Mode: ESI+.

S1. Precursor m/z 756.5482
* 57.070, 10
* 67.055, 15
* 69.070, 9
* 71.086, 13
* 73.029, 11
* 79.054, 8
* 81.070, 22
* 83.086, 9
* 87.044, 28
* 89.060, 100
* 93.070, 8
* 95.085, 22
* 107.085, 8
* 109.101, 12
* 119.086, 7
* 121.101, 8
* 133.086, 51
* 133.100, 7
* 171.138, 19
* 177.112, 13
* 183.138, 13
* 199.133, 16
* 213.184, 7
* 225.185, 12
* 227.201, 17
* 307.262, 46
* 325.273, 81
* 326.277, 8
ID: Best ion formula, uncertain: C38H78NO13+. RT = 7.0 min.
Candidates for C38H74O13 [M+NH4]+, with the chance of each: CCCCCCC(O)CC=CCCCCCCCC(=O)OCCOCCOCCOCCOCCOCCOCCOCCOCCOCCO (in silico), p=0.11 | not listed, p=0.89
Fragment ions: 57.070: C4H9+ | 67.055: C5H7+ | 69.070: C5H9+ | 71.086: C5H11+ | 73.029: C3H5O2+ | 79.054: C6H7+ | 81.070: C6H9+ | 83.086: C6H11+ | 87.044: C4H7O2+ | 89.060: C4H9O2+ | 93.070: C7H9+ | 95.085: C7H11+ | 107.085: C8H11+ | 109.101: C8H13+ | 119.086: C9H11+ | 121.101: C9H13+ | 171.138: C10H19O2+ | 177.112: C8H17O4+ | 183.138: C11H19O2+ | 199.133: C11H19O3+ | 213.184: C13H25O2+ | 225.185: C14H25O2+ | 227.201: C14H27O2+ | 307.262: C20H35O2+ | 325.273: C20H37O3+

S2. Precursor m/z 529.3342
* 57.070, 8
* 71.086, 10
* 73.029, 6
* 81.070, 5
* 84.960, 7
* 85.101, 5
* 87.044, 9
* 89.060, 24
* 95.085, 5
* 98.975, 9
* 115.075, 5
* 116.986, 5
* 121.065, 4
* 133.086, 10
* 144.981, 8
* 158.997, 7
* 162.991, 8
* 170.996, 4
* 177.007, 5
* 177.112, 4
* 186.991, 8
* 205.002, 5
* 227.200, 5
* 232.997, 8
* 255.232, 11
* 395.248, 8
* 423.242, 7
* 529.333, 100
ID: Best ion formula, uncertain: C26H50NaO9+. RT = 7.0 min

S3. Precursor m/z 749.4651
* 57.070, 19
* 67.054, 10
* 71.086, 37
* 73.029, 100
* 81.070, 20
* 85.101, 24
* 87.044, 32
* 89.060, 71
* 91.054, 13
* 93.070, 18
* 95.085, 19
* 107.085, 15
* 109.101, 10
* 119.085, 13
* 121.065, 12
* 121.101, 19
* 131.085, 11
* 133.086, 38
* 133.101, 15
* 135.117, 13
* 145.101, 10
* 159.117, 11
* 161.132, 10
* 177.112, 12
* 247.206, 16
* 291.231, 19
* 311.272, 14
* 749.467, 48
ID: C36H70NaO14+; most likely C36H70O14 as [M+Na]+. No structure assigned. Another ion of the same compound would help confirm this. RT = 7.0 min.
Fragment ions: 57.070: C4H9+ | 67.054: C5H7+ | 71.086: C5H11+ | 73.029: C3H5O2+ | 81.070: C6H9+ | 85.101: C6H13+ | 87.044: C4H7O2+ | 89.060: C4H9O2+ | 91.054: C7H7+ | 93.070: C7H9+ | 95.085: C7H11+ | 107.085: C8H11+ | 109.101: C8H13+ | 119.085: C9H11+ | 121.065: C8H9O+ | 121.101: C9H13+ | 131.085: C10H11+ | 135.117: C10H15+ | 145.101: C11H13+ | 159.117: C12H15+ | 161.132: C12H17+ | 177.112: C8H17O4+ | 247.206: C17H27O+ | 291.231: C19H31O2+ | 749.467: C36H70NaO14+ precursor

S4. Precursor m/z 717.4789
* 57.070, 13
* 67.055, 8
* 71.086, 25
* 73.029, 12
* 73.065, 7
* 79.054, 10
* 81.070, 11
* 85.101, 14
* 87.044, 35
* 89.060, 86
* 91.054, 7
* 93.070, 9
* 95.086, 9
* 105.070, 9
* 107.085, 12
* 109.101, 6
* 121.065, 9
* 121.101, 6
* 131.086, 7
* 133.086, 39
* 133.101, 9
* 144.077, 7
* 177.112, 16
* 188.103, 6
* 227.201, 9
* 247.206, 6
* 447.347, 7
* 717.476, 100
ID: By mass alone: 144.077 C5H10N3O2+, 131.086 C10H11+, 121.101 C9H13+, 121.065 C8H9O+, 109.101 C8H13+, 107.085 C8H11+, 105.070 C8H9+, 95.086 C7H11+, 93.070 C7H9+, 91.054 C7H7+, 89.060 C4H9O2+, 87.044 C4H7O2+, 85.101 C6H13+, 81.070 C6H9+, 79.054 C6H7+, 73.065 C4H9O+, 73.029 C3H5O2+, 71.086 C5H11+, 67.055 C5H7+, 57.070 C4H9+. Ranked ion formulas (unconfirmed): C38H69O12+ (100% of fragment height). RT = 7.0 min

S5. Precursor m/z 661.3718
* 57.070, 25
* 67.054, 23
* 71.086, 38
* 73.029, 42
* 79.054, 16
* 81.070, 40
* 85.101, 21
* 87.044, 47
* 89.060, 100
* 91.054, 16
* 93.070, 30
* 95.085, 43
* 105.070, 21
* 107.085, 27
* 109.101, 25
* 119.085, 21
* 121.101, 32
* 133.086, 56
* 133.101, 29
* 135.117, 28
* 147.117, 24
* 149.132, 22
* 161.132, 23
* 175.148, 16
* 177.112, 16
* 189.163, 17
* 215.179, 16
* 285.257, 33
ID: Ranked ion formulas (unconfirmed): C40H53O8+ (100% of fragment height); C33H58O11P+ (100% of fragment height). If right, neutral C40H52O8, [M+H]+. If C40H53O8+: fragments: 285.257 C21H33+, 215.179 C16H23+, 189.163 C14H21+, 175.148 C13H19+, 161.132 C12H17+, 149.132 C11H17+, 147.117 C11H15+, 135.117 C10H15+, 121.101 C9H13+, 119.085 C9H11+, 109.101 C8H13+, 107.085 C8H11+, 105.070 C8H9+, 95.085 C7H11+, 93.070 C7H9+, 91.054 C7H7+, 87.044 C4H7O2+, 85.101 C6H13+, 81.070 C6H9+, 79.054 C6H7+, 73.029 C3H5O2+, 71.086 C5H11+, 67.054 C5H7+, 57.070 C4H9+. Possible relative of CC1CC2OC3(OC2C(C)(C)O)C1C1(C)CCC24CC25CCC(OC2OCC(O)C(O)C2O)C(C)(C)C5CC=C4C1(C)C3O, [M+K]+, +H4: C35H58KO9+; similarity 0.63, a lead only. RT = 7.0 min

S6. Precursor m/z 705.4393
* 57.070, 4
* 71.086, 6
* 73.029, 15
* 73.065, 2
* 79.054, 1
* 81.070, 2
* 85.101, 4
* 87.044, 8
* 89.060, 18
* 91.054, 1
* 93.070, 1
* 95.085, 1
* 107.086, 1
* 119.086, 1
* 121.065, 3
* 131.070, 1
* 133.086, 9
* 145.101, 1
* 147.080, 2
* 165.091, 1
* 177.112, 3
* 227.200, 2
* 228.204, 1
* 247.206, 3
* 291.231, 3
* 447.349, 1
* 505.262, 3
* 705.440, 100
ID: Best ion formula, uncertain: C34H66NaO13+. This scan alone may not settle the call. RT = 7.0 min.
Candidates for C34H66O13 [M+Na]+, with the chance of each: CCCCCCCCCCCCCC(=O)OCCOCCOCCOCCOCCOCCOCCOCCOCCOCC(=O)O (in silico), p=0.07 | CCCCCCCCCCCC(=O)OCCOCCOCCOCCOCCOCCOCCOCCOCCOCCOC(C)=O, p=0.03 | not listed, p=0.90
Fragment ions: 57.070: C4H9+ | 71.086: C5H11+ | 73.029: C3H5O2+ | 73.065: C4H9O+ | 79.054: C6H7+ | 81.070: C6H9+ | 85.101: C6H13+ | 87.044: C4H7O2+ | 89.060: C4H9O2+ | 91.054: C7H7+ | 93.070: C7H9+ | 95.085: C7H11+ | 107.086: C8H11+ | 119.086: C9H11+ | 121.065: C8H9O+ | 131.070: C6H11O3+ | 145.101: C11H13+ | 147.080: C10H11O+ | 165.091: C10H13O2+ | 177.112: C8H17O4+ | 227.200: C14H27O2+ | 247.206: C17H27O+ | 291.231: C19H31O2+ | 505.262: C22H42NaO11+ | 705.440: C34H66NaO13+ precursor

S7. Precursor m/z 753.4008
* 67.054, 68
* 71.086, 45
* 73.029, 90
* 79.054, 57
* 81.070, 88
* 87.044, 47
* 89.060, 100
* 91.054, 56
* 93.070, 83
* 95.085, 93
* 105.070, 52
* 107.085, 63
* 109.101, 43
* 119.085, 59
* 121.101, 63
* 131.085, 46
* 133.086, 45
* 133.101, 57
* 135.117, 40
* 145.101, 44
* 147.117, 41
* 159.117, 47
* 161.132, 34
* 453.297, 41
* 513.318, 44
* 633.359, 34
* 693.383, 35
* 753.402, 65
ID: By mass alone: 161.132 C12H17+, 159.117 C12H15+, 147.117 C11H15+, 145.101 C11H13+, 135.117 C10H15+, 131.085 C10H11+, 121.101 C9H13+, 119.085 C9H11+, 109.101 C8H13+, 107.085 C8H11+, 105.070 C8H9+, 95.085 C7H11+, 93.070 C7H9+, 91.054 C7H7+, 89.060 C4H9O2+, 87.044 C4H7O2+, 81.070 C6H9+, 79.054 C6H7+, 73.029 C3H5O2+, 71.086 C5H11+, 67.054 C5H7+. Ranked ion formulas (unconfirmed): C34H61N2O16+ (100% of fragment height). RT = 7.0 min

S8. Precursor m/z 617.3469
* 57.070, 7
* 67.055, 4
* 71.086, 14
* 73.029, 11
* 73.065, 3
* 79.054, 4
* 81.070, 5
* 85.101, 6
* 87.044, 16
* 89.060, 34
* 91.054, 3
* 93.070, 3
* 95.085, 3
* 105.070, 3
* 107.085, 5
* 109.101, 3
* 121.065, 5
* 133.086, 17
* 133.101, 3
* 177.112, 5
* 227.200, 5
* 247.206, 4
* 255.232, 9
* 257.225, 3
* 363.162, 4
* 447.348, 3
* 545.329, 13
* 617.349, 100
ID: By mass alone: 121.065 C8H9O+, 109.101 C8H13+, 107.085 C8H11+, 105.070 C8H9+, 95.085 C7H11+, 93.070 C7H9+, 91.054 C7H7+, 89.060 C4H9O2+, 87.044 C4H7O2+, 85.101 C6H13+, 81.070 C6H9+, 79.054 C6H7+, 73.065 C4H9O+, 73.029 C3H5O2+, 71.086 C5H11+, 67.055 C5H7+, 57.070 C4H9+. RT = 7.0 min

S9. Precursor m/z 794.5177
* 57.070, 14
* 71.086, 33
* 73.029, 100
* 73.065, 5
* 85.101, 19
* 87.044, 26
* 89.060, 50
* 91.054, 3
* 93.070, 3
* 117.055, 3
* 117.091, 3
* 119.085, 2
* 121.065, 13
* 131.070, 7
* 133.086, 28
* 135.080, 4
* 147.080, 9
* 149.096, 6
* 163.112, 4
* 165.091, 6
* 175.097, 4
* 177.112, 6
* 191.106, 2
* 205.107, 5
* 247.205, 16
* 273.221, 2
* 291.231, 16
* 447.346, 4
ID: By mass alone: 149.096 C10H13O+, 131.070 C6H11O3+, 121.065 C8H9O+, 89.060 C4H9O2+, 87.044 C4H7O2+, 85.101 C6H13+, 73.029 C3H5O2+, 71.086 C5H11+, 57.070 C4H9+. RT = 7.1 min

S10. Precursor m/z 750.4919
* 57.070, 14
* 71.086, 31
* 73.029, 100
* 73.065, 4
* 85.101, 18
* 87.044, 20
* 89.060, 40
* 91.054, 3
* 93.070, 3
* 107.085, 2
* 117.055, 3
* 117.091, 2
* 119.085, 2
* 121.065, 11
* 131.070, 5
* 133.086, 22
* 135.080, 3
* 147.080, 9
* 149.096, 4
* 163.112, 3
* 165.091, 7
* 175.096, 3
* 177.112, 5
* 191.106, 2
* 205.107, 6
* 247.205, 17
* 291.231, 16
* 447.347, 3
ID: By mass alone: 131.070 C6H11O3+, 121.065 C8H9O+, 89.060 C4H9O2+, 87.044 C4H7O2+, 85.101 C6H13+, 73.029 C3H5O2+, 71.086 C5H11+, 57.070 C4H9+. RT = 7.1 min

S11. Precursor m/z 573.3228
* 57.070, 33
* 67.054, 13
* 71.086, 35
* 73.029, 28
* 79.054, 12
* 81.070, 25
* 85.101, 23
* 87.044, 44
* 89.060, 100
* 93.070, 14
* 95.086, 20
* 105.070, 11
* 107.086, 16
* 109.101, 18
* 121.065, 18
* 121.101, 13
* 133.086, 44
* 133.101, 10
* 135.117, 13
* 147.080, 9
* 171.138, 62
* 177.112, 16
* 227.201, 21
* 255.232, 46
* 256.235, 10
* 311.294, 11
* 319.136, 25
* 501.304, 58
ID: By mass alone: 171.138 C10H19O2+, 135.117 C10H15+, 121.101 C9H13+, 121.065 C8H9O+, 109.101 C8H13+, 107.086 C8H11+, 105.070 C8H9+, 95.086 C7H11+, 93.070 C7H9+, 89.060 C4H9O2+, 87.044 C4H7O2+, 85.101 C6H13+, 81.070 C6H9+, 79.054 C6H7+, 73.029 C3H5O2+, 71.086 C5H11+, 67.054 C5H7+, 57.070 C4H9+. Ranked ion formulas (unconfirmed): C27H50NaO11+ (100% of fragment height). RT = 7.1 min

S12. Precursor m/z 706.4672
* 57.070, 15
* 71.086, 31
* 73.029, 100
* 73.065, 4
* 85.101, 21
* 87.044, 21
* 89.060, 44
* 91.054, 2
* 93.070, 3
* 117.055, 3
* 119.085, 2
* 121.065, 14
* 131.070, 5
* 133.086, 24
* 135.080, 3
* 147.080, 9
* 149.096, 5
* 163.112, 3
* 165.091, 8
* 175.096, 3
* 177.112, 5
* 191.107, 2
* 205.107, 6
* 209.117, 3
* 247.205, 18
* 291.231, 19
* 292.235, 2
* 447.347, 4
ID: By mass alone: 131.070 C6H11O3+, 121.065 C8H9O+, 89.060 C4H9O2+, 87.044 C4H7O2+, 85.101 C6H13+, 73.029 C3H5O2+, 71.086 C5H11+, 57.070 C4H9+. RT = 7.1 min

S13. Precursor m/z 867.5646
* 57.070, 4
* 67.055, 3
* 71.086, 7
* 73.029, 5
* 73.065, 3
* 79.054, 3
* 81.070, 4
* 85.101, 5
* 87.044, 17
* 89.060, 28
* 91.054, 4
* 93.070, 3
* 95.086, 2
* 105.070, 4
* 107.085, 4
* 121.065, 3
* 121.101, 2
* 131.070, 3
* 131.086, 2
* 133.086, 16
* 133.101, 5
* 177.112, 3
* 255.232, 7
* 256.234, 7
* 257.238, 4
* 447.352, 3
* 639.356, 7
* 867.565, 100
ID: Tentatively CCCCCCCCCCCCCC(=O)OCCOCCOCCOCCOCCOCCOCCOCCOCCOCCOCCOCCOCCOCCO or a related isomer (C42H84O16, [M+Na]+). Another ion of the same compound would help confirm this. RT = 7.1 min.
Fragment ions: 57.070: C4H9+ | 67.055: C5H7+ | 71.086: C5H11+ | 73.029: C3H5O2+ | 73.065: C4H9O+ | 79.054: C6H7+ | 81.070: C6H9+ | 85.101: C6H13+ | 87.044: C4H7O2+ | 89.060: C4H9O2+ | 91.054: C7H7+ | 93.070: C7H9+ | 95.086: C7H11+ | 105.070: C8H9+ | 107.085: C8H11+ | 121.065: C8H9O+ | 121.101: C9H13+ | 131.070: C6H11O3+ | 131.086: C10H11+ | 177.112: C8H17O4+ | 255.232: C16H31O2+ | 639.356: C28H56NaO14+ | 867.565: C42H84NaO16+ precursor

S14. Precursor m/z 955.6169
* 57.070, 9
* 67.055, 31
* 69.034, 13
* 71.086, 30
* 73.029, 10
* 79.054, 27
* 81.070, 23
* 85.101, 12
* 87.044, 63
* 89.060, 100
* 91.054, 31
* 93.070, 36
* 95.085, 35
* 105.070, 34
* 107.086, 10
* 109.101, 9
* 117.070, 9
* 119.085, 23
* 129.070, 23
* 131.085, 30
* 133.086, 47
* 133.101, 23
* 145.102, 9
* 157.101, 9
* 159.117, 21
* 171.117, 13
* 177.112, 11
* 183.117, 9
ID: Tentatively CCCCCCCCCCCCCC(=O)OCCOCCOCCOCCOCCOCCOCCOCCOCCOCCOCCOCCOCCOCCOCCOCCO or a related isomer (C46H92O18, [M+Na]+). Another ion of the same compound would help confirm this. RT = 7.1 min.
Fragment ions: 57.070: C4H9+ | 67.055: C5H7+ | 69.034: C4H5O+ | 71.086: C5H11+ | 73.029: C3H5O2+ | 79.054: C6H7+ | 81.070: C6H9+ | 85.101: C6H13+ | 87.044: C4H7O2+ | 89.060: C4H9O2+ | 91.054: C7H7+ | 93.070: C7H9+ | 95.085: C7H11+ | 105.070: C8H9+ | 107.086: C8H11+ | 109.101: C8H13+ | 117.070: C9H9+ | 119.085: C9H11+ | 129.070: C10H9+ | 131.085: C10H11+ | 145.102: C11H13+ | 157.101: C12H13+ | 159.117: C12H15+ | 171.117: C13H15+ | 177.112: C8H17O4+ | 183.117: C14H15+

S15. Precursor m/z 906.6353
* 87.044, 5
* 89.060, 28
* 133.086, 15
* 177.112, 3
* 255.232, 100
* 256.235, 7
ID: Likely CCCCCCCCCCCCCC(=O)OCCOCCOCCOCCOCCOCCOCCOCCOCCOCCOCCOCCOCCOCCOCCO or a close isomer (C44H88O17, [M+NH4]+). Likely class: Fatty Acyls. RT = 7.1 min.
Candidates for C44H88O17 [M+NH4]+, with the chance of each: CCCCCCCCCCCCCC(=O)OCCOCCOCCOCCOCCOCCOCCOCCOCCOCCOCCOCCOCCOCCOCCO, p=0.77 | not listed, p=0.23
Fragment ions: 87.044: C4H7O2+ | 89.060: C4H9O2+ | 255.232: C16H31O2+

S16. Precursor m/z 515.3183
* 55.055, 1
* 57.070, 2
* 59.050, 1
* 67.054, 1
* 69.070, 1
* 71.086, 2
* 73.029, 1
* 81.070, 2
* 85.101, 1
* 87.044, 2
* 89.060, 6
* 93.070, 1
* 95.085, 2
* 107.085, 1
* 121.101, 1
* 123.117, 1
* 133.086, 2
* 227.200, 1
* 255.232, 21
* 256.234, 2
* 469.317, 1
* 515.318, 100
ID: Best ion formula, uncertain: C25H48NaO9+. Another ion of the same compound would help confirm this. RT = 7.1 min.
Fragment ions: 57.070: C4H9+ | 71.086: C5H11+ | 81.070: C6H9+ | 87.044: C4H7O2+ | 89.060: C4H9O2+ | 95.085: C7H11+ | 227.200: C14H27O2+ | 255.232: C16H31O2+ | 515.318: C25H48NaO9+ precursor

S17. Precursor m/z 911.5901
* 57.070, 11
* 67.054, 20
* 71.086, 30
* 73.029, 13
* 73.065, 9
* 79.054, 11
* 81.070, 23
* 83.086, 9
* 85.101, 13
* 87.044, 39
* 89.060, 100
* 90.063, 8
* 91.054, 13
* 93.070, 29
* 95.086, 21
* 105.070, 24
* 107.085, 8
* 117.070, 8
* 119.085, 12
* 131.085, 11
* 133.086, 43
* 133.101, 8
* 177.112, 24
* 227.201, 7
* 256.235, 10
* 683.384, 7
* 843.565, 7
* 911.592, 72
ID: Likely CCCCCCCCCCCCCC(=O)OCCOCCOCCOCCOCCOCCOCCOCCOCCOCCOCCOCCOCCOCCOCCO or a close isomer (C44H88O17, [M+Na]+). Another ion of the same compound would help confirm this. RT = 7.1 min.
Fragment ions: 57.070: C4H9+ | 67.054: C5H7+ | 71.086: C5H11+ | 73.029: C3H5O2+ | 73.065: C4H9O+ | 79.054: C6H7+ | 81.070: C6H9+ | 83.086: C6H11+ | 85.101: C6H13+ | 87.044: C4H7O2+ | 89.060: C4H9O2+ | 91.054: C7H7+ | 93.070: C7H9+ | 95.086: C7H11+ | 105.070: C8H9+ | 107.085: C8H11+ | 117.070: C9H9+ | 119.085: C9H11+ | 131.085: C10H11+ | 177.112: C8H17O4+ | 227.201: C14H27O2+ | 683.384: C30H60NaO15+ | 843.565: C42H83O16+ | 911.592: C44H88NaO17+ precursor

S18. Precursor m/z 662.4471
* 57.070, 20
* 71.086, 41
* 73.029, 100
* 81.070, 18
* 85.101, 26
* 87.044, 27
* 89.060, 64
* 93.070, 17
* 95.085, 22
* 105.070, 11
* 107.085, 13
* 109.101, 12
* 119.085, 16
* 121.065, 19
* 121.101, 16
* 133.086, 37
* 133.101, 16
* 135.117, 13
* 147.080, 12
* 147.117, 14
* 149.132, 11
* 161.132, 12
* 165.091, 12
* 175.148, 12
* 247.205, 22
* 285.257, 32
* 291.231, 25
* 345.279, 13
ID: Tentatively CCCCCCCCCc1ccc(OCCOCCOCCOCCOCCOCCOCCOCCOCCC(=O)O)cc1 or a related isomer (C34H60O11, [M+NH4]+). RT = 7.1 min.
Candidates for C34H60O11 [M+NH4]+, with the chance of each: CCCCCCCCCc1ccc(OCCOCCOCCOCCOCCOCCOCCOCCOCCC(=O)O)cc1, p=0.35 | CCCCCCCCCc1ccc(OCCOCCOCCOCCOCCOCCOCCOCCOCC(=O)OC)cc1, p=0.07 | not listed, p=0.58
Fragment ions: 57.070: C4H9+ | 71.086: C5H11+ | 73.029: C3H5O2+ | 81.070: C6H9+ | 85.101: C6H13+ | 87.044: C4H7O2+ | 89.060: C4H9O2+ | 93.070: C7H9+ | 95.085: C7H11+ | 105.070: C8H9+ | 107.085: C8H11+ | 109.101: C8H13+ | 119.085: C9H11+ | 121.065: C8H9O+ | 121.101: C9H13+ | 135.117: C10H15+ | 147.080: C10H11O+ | 147.117: C11H15+ | 149.132: C11H17+ | 161.132: C12H17+ | 165.091: C10H13O2+ | 175.148: C13H19+ | 247.205: C17H27O+ | 285.257: C21H33+ | 291.231: C19H31O2+ | 345.279: C23H37O2+

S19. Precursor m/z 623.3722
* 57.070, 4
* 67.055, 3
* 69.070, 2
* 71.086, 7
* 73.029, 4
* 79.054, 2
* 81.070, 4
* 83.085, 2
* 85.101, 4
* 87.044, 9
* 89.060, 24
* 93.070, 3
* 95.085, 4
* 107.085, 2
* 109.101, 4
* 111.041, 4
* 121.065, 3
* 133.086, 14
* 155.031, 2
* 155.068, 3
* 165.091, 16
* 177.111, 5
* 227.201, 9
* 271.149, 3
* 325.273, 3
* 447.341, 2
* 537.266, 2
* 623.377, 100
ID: By mass alone: 121.065 C8H9O+, 109.101 C8H13+, 107.085 C8H11+, 95.085 C7H11+, 93.070 C7H9+, 89.060 C4H9O2+, 87.044 C4H7O2+, 85.101 C6H13+, 83.085 C6H11+, 81.070 C6H9+, 79.054 C6H7+, 73.029 C3H5O2+, 71.086 C5H11+, 69.070 C5H9+, 67.055 C5H7+, 57.070 C4H9+. RT = 7.1 min

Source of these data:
Organism: Homo sapiens
MS platform: Q Exactive
Study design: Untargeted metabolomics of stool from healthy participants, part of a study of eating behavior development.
Extract: ethanol-water (9:1)
Clinical group: healthy
Material: stool
Method: C18 RP-UHPLC, Q Exactive, positive mode
Project: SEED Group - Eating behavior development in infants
Keywords: Metabolomics
